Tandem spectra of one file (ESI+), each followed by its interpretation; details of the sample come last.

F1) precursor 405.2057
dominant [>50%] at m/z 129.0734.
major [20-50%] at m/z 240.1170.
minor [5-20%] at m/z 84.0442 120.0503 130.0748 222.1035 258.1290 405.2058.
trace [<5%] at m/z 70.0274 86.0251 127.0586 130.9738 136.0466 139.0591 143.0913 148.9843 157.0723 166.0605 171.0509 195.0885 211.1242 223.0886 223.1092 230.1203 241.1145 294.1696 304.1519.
Likely magnesium adduct ion: MgC14H34N2O8Na+. It comes off at 2.2 min.

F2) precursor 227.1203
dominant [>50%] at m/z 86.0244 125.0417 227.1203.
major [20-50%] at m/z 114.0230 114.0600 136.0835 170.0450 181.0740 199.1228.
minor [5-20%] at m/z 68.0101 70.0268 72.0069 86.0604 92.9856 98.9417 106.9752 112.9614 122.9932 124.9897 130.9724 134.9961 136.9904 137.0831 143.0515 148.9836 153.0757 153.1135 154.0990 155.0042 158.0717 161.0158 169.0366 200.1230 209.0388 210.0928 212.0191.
Small ions: 153.1135 C7H13N4+, 86.0604 C4H8NO+. No confident formula. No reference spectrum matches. It comes off at 2.0 min.

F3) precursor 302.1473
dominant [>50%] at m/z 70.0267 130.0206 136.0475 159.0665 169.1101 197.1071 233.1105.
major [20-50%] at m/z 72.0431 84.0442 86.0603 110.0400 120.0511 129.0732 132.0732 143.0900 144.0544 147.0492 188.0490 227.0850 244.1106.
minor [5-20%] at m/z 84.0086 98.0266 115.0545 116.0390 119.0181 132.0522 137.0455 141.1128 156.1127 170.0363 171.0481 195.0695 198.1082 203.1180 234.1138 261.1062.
Small ions: 156.1127 C7H14N3O+, 137.0455 C5H5N4O+, 115.0545 C9H7+, 86.0603 C4H8NO+, 84.0442 C4H6NO+, 84.0086 C3H2NO2+. No confident formula. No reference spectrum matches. It comes off at 2.5 min.

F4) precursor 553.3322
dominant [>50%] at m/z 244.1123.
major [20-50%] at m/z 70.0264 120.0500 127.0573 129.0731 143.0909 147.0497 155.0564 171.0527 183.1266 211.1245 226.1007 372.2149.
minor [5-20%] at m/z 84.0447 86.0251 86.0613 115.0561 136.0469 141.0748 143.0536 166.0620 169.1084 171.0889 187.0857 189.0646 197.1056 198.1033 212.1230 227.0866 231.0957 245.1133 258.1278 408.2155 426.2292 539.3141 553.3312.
Small ions: 169.1084 C7H13N4O+, 84.0447 C4H6NO+. No confident formula. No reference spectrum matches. It comes off at 2.7 min.

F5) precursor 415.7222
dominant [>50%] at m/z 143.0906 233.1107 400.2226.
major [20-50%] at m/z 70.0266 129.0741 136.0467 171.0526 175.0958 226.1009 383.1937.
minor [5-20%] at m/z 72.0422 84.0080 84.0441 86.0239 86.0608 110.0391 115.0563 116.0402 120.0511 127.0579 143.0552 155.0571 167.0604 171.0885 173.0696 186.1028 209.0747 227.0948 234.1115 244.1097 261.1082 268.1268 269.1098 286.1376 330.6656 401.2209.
Small ions: 86.0239 C3H4NO2+, 84.0441 C4H6NO+, 84.0080 C3H2NO2+. No confident formula. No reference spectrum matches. It comes off at 2.4 min.

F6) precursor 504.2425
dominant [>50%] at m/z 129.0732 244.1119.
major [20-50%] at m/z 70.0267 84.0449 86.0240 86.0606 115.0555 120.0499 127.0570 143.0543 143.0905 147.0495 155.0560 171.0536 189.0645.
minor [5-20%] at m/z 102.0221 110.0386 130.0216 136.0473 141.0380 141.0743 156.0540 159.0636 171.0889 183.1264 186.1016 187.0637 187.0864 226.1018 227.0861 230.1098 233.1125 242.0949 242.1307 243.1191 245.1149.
Small ions: 86.0240 C3H4NO2+, 84.0449 C4H6NO+. No confident formula. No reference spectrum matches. It comes off at 2.6 min.

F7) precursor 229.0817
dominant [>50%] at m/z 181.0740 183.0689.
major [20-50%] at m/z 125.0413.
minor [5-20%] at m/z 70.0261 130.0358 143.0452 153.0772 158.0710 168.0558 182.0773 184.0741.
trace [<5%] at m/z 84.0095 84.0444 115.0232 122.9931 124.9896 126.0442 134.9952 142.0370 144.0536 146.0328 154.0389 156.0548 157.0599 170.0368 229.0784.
Small ions: 158.0710 C9H8N3+, 153.0772 C6H9N4O+, 143.0452 C5H7N2O3+. No confident formula. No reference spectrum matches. It comes off at 2.4 min.

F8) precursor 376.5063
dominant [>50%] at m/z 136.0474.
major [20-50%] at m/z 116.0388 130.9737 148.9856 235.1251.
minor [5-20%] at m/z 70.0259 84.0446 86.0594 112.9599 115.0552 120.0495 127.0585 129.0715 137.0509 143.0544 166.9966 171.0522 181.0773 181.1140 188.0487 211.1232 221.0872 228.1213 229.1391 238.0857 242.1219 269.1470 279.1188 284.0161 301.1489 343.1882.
Likely inorganic or metal-containing ion. A better scan would help confirm this. It comes off at 2.1 min.

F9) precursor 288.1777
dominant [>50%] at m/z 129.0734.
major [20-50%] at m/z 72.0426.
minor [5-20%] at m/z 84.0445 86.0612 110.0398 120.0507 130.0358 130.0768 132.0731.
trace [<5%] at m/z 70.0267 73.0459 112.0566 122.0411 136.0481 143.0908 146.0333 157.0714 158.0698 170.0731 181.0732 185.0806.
Likely magnesium adduct ion: MgC13H28O5+. It comes off at 2.4 min.

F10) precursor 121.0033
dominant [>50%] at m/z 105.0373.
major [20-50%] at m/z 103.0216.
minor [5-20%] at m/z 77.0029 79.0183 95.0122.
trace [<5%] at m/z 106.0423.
No confident formula. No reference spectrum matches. It comes off at 1.8 min.

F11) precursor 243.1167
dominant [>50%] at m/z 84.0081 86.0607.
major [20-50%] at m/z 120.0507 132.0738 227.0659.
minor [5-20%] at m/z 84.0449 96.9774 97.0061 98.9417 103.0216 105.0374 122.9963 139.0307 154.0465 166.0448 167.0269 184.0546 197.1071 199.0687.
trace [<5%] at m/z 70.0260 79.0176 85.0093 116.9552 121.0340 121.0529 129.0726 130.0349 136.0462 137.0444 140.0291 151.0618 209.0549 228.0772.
Small ions: 84.0449 C4H6NO+, 84.0081 C3H2NO2+. No confident formula. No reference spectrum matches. It comes off at 2.5 min.

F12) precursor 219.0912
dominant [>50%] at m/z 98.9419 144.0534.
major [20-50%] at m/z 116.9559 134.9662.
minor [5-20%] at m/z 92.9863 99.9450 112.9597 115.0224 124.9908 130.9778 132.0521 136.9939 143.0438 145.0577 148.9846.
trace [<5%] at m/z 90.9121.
Likely inorganic or metal-containing ion. A better scan would help confirm this. It comes off at 1.7 min.

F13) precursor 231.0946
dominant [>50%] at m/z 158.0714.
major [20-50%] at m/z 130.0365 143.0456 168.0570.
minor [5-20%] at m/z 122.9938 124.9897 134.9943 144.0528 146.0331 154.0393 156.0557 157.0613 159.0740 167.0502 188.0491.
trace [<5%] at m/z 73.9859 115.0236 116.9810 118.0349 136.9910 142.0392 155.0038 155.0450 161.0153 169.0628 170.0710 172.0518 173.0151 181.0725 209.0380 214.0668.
No confident formula. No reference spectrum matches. It comes off at 1.7 min.

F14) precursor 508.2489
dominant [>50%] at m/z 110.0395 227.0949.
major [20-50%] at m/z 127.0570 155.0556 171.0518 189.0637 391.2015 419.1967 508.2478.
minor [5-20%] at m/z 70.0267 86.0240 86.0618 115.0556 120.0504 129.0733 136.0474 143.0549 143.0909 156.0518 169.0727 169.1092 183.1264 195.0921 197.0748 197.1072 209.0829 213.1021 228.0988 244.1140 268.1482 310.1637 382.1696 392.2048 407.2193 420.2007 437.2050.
Small ions: 86.0240 C3H4NO2+. No confident formula. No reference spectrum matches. It comes off at 2.3 min.

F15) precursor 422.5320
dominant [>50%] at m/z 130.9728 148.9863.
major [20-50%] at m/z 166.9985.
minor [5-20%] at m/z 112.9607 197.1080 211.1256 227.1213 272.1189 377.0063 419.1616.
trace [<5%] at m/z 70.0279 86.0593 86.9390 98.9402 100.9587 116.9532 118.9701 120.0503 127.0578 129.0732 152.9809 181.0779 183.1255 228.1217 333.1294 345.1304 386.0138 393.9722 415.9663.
Likely inorganic or metal-containing ion. It comes off at 2.0 min.

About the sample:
Species named by the depositors: Skin microbe isolates
Mass spectrometer: impact HD
Extract: SPE HLB, 100% MeOH elution
Setting: human skin isolate
Medium: TSB
Material: culture extract of skin isolate
Dataset: Human Skin Microbiome Isolates
Repository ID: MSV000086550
